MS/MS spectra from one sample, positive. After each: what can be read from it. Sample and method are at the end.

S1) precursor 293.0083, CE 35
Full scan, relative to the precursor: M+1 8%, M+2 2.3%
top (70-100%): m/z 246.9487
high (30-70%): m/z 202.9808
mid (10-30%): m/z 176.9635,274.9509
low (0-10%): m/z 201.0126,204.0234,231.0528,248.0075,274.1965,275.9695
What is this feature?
Reads as inorganic or metal-containing ion. Estimated probability 0.65. Eluted at 462 s.

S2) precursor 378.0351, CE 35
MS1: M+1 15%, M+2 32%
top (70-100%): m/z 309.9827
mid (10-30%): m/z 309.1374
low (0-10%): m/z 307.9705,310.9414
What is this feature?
Reads as inorganic or metal-containing ion. Estimated probability 0.80. Eluted at 460 s.

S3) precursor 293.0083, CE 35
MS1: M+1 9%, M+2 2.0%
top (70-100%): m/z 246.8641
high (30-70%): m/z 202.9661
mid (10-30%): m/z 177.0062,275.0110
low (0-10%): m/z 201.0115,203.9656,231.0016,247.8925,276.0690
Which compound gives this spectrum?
Reads as inorganic or metal-containing ion. This scan alone may not settle the call. Estimated probability 0.78. Eluted at 464 s.

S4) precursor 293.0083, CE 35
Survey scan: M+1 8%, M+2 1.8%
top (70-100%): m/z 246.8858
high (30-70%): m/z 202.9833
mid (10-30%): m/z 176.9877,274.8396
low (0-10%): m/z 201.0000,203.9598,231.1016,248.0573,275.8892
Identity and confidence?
Reads as inorganic or metal-containing ion. Estimated probability 0.65. Eluted at 466 s.

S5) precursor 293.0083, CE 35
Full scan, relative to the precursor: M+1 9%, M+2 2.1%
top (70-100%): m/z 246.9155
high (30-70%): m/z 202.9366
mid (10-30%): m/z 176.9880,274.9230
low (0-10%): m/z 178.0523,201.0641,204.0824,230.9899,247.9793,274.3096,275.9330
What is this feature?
Reads as inorganic or metal-containing ion. Estimated probability 0.80. Eluted at 456 s.

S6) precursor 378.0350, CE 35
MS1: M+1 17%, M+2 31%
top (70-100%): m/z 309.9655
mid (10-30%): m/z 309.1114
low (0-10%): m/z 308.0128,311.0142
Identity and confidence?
Reads as inorganic or metal-containing ion. This scan alone may not settle the call. Estimated probability 0.78. Eluted at 462 s.

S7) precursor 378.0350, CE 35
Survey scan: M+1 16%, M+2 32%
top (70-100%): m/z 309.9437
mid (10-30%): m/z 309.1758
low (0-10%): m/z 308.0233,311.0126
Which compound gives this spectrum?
Reads as inorganic or metal-containing ion. This scan alone may not settle the call. Estimated probability 0.78. Eluted at 455 s.

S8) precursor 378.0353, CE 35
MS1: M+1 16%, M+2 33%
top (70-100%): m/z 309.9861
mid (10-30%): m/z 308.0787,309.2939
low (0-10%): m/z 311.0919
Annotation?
Reads as inorganic or metal-containing ion. This scan alone may not settle the call. Estimated probability 0.78. Eluted at 453 s.

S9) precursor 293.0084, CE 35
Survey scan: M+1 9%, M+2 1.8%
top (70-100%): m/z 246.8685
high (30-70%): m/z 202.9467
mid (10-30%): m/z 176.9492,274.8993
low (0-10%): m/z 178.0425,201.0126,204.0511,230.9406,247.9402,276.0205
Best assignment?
Reads as inorganic or metal-containing ion. This scan alone may not settle the call. Estimated probability 0.78. Eluted at 467 s.

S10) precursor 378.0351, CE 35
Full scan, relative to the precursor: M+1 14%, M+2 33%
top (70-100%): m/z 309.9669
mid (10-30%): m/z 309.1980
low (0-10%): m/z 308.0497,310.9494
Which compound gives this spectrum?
Reads as inorganic or metal-containing ion. This scan alone may not settle the call. Estimated probability 0.78. Eluted at 458 s.

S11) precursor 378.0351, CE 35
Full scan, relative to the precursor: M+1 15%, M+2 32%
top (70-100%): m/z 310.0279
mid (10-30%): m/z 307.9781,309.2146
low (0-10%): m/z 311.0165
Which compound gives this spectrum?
Reads as inorganic or metal-containing ion. This scan alone may not settle the call. Estimated probability 0.78. Eluted at 468 s.

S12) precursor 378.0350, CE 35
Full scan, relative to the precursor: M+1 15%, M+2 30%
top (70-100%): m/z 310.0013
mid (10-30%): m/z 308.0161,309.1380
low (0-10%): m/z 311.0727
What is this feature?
Reads as inorganic or metal-containing ion. This scan alone may not settle the call. Estimated probability 0.78. Eluted at 464 s.

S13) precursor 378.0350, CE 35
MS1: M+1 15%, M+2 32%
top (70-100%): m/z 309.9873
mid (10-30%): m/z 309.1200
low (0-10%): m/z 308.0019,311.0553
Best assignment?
Reads as inorganic or metal-containing ion. This scan alone may not settle the call. Estimated probability 0.78. Eluted at 466 s.

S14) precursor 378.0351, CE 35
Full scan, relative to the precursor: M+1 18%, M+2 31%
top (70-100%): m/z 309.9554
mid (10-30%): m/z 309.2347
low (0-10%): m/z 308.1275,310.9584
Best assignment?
Reads as inorganic or metal-containing ion. This scan alone may not settle the call. Estimated probability 0.78. Eluted at 457 s.

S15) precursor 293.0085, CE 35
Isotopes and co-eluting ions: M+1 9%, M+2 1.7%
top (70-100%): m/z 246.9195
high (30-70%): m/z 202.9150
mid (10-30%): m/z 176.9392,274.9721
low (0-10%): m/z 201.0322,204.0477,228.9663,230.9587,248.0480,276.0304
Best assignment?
Reads as inorganic or metal-containing ion. This scan alone may not settle the call. Estimated probability 0.78. Eluted at 453 s.

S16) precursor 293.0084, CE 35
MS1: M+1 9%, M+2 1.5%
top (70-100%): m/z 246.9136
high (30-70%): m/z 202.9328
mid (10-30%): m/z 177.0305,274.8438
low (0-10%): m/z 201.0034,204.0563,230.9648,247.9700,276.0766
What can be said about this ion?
Reads as inorganic or metal-containing ion. Estimated probability 0.65. Eluted at 469 s.

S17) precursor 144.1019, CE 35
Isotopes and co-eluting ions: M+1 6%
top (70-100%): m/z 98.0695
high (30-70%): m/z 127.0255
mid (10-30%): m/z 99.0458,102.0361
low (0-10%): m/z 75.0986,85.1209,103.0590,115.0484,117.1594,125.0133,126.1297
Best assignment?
Best ion formula, uncertain: C7H14NO2+. This scan alone may not settle the call. Some main peaks are unassigned, so the spectrum may be mixed. Eluted at 455 s.

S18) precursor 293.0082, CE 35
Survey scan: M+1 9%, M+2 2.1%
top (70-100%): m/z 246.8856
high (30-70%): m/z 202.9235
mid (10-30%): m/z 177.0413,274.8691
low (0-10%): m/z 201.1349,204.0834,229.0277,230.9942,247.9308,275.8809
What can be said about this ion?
Reads as inorganic or metal-containing ion. Estimated probability 0.65. Eluted at 455 s.

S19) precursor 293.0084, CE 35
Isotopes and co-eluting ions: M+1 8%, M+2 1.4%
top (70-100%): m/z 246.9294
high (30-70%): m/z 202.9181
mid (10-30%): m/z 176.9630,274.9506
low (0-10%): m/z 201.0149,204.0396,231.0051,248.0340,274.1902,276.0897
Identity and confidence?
Reads as inorganic or metal-containing ion. Estimated probability 0.80. Eluted at 460 s.

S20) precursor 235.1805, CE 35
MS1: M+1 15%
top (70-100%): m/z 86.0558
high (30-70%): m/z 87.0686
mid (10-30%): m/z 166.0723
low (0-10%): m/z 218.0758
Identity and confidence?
Best ion formula, uncertain: C14H23N2O+. Some main peaks are unassigned, so the spectrum may be mixed. Eluted at 459 s.

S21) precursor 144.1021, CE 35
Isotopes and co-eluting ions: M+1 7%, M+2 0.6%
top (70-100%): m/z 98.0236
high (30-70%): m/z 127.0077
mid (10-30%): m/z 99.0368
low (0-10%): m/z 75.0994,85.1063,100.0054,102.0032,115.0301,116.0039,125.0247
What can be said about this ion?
Best ion formula, uncertain: C7H14NO2+. Some main peaks are unassigned, so the spectrum may be mixed. Eluted at 454 s.

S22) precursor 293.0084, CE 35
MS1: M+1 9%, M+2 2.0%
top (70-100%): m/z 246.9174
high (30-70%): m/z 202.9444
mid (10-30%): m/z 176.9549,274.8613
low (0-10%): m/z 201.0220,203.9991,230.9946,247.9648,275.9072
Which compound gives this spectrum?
Reads as inorganic or metal-containing ion. Estimated probability 0.65. Eluted at 458 s.

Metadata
Listed for the study as a whole: Jatropha curcas, blank sample
Mass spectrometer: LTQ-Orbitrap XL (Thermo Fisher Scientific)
Sample metadata: isolate: KDRI2022_SE15_JC0004; organism: Jatropha curcas; dev stage: stage 4; tissue: fruit
Study: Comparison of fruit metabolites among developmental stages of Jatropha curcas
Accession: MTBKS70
